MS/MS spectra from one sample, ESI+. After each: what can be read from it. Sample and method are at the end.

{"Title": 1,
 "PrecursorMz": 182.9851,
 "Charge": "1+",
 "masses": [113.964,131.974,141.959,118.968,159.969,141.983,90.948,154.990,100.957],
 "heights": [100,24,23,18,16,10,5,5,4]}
Reads as inorganic or metal-containing ion. RT 5.7 min.

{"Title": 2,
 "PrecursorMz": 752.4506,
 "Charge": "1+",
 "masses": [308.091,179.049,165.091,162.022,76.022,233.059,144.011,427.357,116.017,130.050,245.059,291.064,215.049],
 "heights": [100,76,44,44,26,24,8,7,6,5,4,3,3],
 "ion": ["C10H18N3O6S+","","C10H13O2+","C5H8NO3S+","C2H6NS+","C8H13N2O4S+","C5H6NO2S+","C29H47O2+","C4H6NOS+","C5H8NO3+","","",""]}
Ion C39H66N3O9S+, likely [M+H]+ of C39H65N3O9S; structure open. RT 6.0 min.

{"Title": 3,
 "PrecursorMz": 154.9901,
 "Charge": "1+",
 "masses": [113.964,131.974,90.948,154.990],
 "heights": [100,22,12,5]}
Reads as inorganic or metal-containing ion. RT 5.7 min.

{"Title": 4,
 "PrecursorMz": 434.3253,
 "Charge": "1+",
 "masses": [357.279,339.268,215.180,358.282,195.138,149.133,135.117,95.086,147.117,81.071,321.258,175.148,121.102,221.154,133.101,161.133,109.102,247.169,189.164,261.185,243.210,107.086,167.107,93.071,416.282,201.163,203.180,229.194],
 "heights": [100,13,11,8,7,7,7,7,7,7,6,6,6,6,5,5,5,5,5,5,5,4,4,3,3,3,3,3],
 "ion": ["C24H37O2+ (C2H7NO2 lost)","C24H35O+ (C2H9NO3 lost)","C16H23+","","C12H19O2+","C11H17+","C10H15+","C7H11+","C11H15+","C6H9+","C24H33+","C13H19+","","C14H21O2+","C10H13+","C12H17+","C8H13+","C16H23O2+","C14H21+","C17H25O2+","C18H27+","C8H11+","","","","","",""]}
Tentative composition C26H44NO4+. RT 5.8 min.

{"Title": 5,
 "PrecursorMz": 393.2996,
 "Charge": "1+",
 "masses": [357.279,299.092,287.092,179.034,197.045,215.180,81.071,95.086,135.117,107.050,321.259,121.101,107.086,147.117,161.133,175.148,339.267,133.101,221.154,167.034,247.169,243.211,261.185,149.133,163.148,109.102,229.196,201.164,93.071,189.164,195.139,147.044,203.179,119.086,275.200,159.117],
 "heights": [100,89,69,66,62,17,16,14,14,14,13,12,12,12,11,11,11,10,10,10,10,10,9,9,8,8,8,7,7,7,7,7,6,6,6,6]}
[M+H]+ of C24H40O4; probably Deoxycholic acid, CC(CCC(=O)O)C1CCC2C3CCC4CC(O)CCC4(C)C3CC(O)C12C or a near isomer. RT 5.7 min.

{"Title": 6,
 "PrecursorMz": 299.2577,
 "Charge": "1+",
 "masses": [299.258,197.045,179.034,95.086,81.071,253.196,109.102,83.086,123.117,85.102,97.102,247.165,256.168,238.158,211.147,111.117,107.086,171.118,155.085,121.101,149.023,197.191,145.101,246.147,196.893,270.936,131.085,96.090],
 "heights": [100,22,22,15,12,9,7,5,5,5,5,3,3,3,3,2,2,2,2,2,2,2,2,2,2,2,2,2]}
Ion formula C18H35O3+; adduct and structure open. This scan alone may not settle the call. RT 5.7 min.

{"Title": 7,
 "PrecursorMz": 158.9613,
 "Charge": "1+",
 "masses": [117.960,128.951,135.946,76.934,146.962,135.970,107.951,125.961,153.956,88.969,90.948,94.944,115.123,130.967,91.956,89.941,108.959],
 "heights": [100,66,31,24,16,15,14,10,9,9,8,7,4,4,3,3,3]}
Reads as inorganic or metal-containing ion. RT 5.9 min.

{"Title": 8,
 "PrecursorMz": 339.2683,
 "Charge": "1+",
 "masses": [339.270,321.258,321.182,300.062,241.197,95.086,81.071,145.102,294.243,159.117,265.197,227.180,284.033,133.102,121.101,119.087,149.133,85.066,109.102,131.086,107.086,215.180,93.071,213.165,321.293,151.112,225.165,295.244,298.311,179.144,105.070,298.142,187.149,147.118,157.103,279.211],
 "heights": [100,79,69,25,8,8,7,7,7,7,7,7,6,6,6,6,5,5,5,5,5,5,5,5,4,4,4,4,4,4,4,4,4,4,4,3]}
Tentative composition C24H35O+. RT 5.9 min.

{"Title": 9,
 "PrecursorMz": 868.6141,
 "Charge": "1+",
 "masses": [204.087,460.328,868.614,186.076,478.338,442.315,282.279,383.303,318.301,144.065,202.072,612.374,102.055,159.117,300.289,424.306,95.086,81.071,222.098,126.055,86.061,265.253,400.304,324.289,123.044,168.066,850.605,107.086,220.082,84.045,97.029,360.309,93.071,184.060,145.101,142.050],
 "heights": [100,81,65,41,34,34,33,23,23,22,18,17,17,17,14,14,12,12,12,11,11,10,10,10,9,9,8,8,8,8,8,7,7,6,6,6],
 "ion": ["C8H14NO5+","","C40H92N3O12P2+ (precursor)","C8H12NO4+","","","C18H36NO+","C18H44N2O4P+","C18H40NO3+","C6H10NO3+","C8H12NO5+","","C4H8NO2+","C12H15+","","C24H42NO5+","C7H11+","C6H9+","C8H16NO6+","C6H8NO2+","C4H8NO+","C18H33O+","","","C7H7O2+","C8H10NO3+","C40H90N3O11P2+ (H2O lost)","C8H11+","C8H14NO6+","C4H6NO+","C5H5O2+","","C7H9+","","C11H13+","C6H8NO3+"]}
Tentative composition C40H92N3O12P2+. This ion alone may not settle the call. RT 5.9 min.

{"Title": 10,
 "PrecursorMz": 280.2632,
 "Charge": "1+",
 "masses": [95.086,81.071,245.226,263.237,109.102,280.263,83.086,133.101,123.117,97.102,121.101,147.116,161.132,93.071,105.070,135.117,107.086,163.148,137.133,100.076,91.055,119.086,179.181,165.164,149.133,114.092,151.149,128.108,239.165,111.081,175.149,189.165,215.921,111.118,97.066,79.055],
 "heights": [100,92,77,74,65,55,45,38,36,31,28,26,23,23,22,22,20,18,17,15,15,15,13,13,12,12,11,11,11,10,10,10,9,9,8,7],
 "ion": ["C7H11+","C6H9+","C18H29+ (H2O + NH3 lost)","C18H31O+ (NH3 lost)","C8H13+","C18H34NO+ (precursor)","C6H11+","C10H13+","C9H15+","C7H13+","","C11H15+","","C7H9+","C8H9+","C10H15+","C8H11+","C12H19+","C10H17+","C5H10NO+","C7H7+","C9H11+","C13H23+","C12H21+","C11H17+","C6H12NO+","C11H19+","C7H14NO+","","C7H11O+","","","","C8H15+","C6H9O+","C6H7+"]}
Probably FA 18:2 amide, C18H33NO, as [M+H]+. RT 6.0 min.

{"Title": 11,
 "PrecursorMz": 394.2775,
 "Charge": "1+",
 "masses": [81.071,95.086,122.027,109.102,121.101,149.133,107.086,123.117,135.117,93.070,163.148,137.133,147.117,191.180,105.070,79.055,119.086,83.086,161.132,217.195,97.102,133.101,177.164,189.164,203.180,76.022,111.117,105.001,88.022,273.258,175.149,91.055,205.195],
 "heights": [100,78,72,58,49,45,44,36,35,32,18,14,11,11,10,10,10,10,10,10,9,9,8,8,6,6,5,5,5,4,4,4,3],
 "ion": ["C6H9+","C7H11+","C3H8NO2S+","C8H13+","","C11H17+","C8H11+","C9H15+","C10H15+","C7H9+","C12H19+","C10H17+","C11H15+","C14H23+","C8H9+","C6H7+","C9H11+","C6H11+","C12H17+","C16H25+","C7H13+","C10H13+","C13H21+","C14H21+","C15H23+","C2H6NS+","C8H15+","C3H5O2S+","C3H6NS+","C20H33+","C13H19+","C7H7+",""]}
[M+H]+ of C23H39NO2S; best candidate, uncertain: S-geranylgeranyl-cysteine, CC(C)=CCCC(C)=CCCC(C)=CCCC(C)=CCSCC(N)C(=O)O. Likely class: Prenol lipids. RT 5.9 min.
Possible structures for C23H39NO2S [M+H]+ (probability): 0.59 S-geranylgeranyl-cysteine, CC(C)=CCCC(C)=CCCC(C)=CCCC(C)=CCSCC(N)C(=O)O; 0.06 CC(C)=CCCC(C)=CCC(C=C(C)CCC=C(C)C)SCC(N)C(=O)O; 0.05 CC(C)=CCCC(C)=CCCC(C)=CCCC(C)=CCNC(CS)C(=O)O; 0.03 CC(C)=CCCC(C)=CCCC(C)=CCCC(C)=CCOC(=O)C(N)CS; 0.27 other

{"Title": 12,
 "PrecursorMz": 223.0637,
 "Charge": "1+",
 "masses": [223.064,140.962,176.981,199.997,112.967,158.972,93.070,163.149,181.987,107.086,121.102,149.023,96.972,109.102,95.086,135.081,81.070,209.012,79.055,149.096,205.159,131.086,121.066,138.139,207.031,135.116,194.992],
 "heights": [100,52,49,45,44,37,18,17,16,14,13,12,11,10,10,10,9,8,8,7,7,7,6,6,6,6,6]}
By mass alone: 135.081 C9H11O+, 107.086 C8H11+, 93.070 C7H9+, 81.070 C6H9+, 79.055 C6H7+. RT 5.9 min.

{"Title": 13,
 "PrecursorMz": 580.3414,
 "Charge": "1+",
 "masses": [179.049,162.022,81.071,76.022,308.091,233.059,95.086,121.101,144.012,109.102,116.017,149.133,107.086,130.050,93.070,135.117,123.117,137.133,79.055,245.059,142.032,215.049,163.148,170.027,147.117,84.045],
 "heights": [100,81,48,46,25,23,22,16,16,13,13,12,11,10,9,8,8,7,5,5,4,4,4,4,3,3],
 "ion": ["","C5H8NO3S+","C6H9+","C2H6NS+","C10H18N3O6S+","","C7H11+","","C5H6NO2S+","C8H13+","C4H6NOS+","C11H17+","C8H11+","C5H8NO3+","C7H9+","C10H15+","C9H15+","C10H17+","C6H7+","C9H13N2O4S+","","","","","",""]}
Tentative composition C30H50N3O6S+. Likely class: Carboxylic acids and derivatives. RT 5.9 min.

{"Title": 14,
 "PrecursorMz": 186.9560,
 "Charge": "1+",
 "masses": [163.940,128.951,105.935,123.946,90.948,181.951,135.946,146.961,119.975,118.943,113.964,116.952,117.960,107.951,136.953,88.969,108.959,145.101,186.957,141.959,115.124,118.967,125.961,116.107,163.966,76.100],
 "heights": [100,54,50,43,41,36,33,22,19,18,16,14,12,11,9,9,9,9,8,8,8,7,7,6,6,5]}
Reads as inorganic or metal-containing ion. RT 5.7 min.

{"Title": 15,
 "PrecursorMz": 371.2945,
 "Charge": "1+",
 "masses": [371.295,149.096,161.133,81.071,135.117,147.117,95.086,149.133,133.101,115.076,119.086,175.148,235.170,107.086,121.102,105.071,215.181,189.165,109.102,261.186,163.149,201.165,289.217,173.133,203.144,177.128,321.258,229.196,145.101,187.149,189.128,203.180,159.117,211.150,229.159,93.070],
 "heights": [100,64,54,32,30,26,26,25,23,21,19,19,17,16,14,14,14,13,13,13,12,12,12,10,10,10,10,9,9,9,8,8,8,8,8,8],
 "ion": ["C25H39O2+ (precursor)","C10H13O+","C12H17+","C6H9+","C10H15+","C11H15+","C7H11+","C11H17+","C10H13+","C6H11O2+","C9H11+","C13H19+","C15H23O2+","C8H11+","","C8H9+","C16H23+","C14H21+","C8H13+","C17H25O2+","C12H19+","C15H21+","C19H29O2+ (C6H10 lost)","C13H17+","C14H19O+","C12H17O+","C24H33+ (CH6O2 lost)","C17H25+","C11H13+","C14H19+","C13H17O+","C15H23+","C12H15+","","C16H21O+","C7H9+"]}
[M+H-2H2O]+ of C25H42O4; probably Methyl Deoxycholate, COC(=O)CCC(C)C1CCC2C3CCC4CC(O)CCC4(C)C3CC(O)C12C or a near isomer. Likely class: Steroids and steroid derivatives. RT 5.9 min.
Possible structures (probability): 0.48 Methyl Deoxycholate, COC(=O)CCC(C)C1CCC2C3CCC4CC(O)CCC4(C)C3CC(O)C12C as [M+H-2H2O]+; 0.06 COC(=O)CCC(C)C1CCC2C3C(O)CC4CC(O)CCC4(C)C3CCC12C as [M+H-2H2O]+; 0.05 COC(=O)CCC(C)C1CCC2C3CCC4C=CCCC4(C)C3CC(O)C12C as [M+H-H2O]+; 0.05 COC(=O)CCC(C)C1CCC2C3CCC4CC(O)CCC4(C)C3C(O)CC12C as [M+H-2H2O]+; 0.03 CC(CCC(=O)O)C1(C)CCC2C3C(O)CC4CC(O)CCC4(C)C3CCC21C as [M+H-2H2O]+; 0.33 other

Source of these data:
Organism: Mus musculus
Mass spectrometer: Q Exactive
Material: feces
Extract: methanol-water (4:1)
Diet phase: returned to normal diet
Time: day 96
Health: healthy
Method: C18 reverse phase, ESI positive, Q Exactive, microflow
Treatment: iron-deficient diet
Dataset: 09182020 Mouse diet study microflow
Accession: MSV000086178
